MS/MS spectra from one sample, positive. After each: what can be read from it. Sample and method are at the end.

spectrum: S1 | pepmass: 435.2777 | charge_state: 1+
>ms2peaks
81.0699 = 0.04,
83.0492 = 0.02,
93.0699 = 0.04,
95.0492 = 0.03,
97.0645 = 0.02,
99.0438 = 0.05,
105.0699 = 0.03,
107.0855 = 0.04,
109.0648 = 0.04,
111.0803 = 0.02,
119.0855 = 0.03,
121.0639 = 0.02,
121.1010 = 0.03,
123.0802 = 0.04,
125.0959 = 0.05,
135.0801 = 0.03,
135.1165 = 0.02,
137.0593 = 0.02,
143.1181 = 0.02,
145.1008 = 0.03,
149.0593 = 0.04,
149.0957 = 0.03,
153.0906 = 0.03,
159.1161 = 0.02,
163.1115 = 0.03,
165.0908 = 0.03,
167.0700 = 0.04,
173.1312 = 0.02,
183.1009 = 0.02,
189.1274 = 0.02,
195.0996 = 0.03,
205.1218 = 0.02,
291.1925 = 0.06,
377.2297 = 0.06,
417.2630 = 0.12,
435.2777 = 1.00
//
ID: Small ions: 125.0959 C8H13O+, 123.0802 C8H11O+, 109.0648 C7H9O+, 107.0855 C8H11+, 105.0699 C8H9+, 99.0438 C5H7O2+, 93.0699 C7H9+, 81.0699 C6H9+. Formula: undetermined. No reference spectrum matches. Observed at 4.2 min.

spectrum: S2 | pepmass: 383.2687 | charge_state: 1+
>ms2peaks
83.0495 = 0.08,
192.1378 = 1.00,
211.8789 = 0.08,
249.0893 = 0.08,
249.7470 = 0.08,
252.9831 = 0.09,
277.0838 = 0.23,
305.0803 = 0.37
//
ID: Ion formula probably C24H35N2O2+. Observed at 4.2 min.

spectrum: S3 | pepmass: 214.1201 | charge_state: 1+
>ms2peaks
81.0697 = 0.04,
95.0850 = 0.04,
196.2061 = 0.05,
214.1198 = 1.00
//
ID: Ion formula probably C12H17NNaO+. This ion alone may not settle the call. Observed at 4.2 min.

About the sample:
Organism listed for the study: Homo sapiens
Acquired on: Q Exactive
Study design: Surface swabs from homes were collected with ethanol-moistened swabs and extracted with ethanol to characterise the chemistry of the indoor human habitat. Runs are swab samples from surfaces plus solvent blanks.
Material: surface swab
Extract: ethanol
Setting: house
Data set: Homechem LCMS data
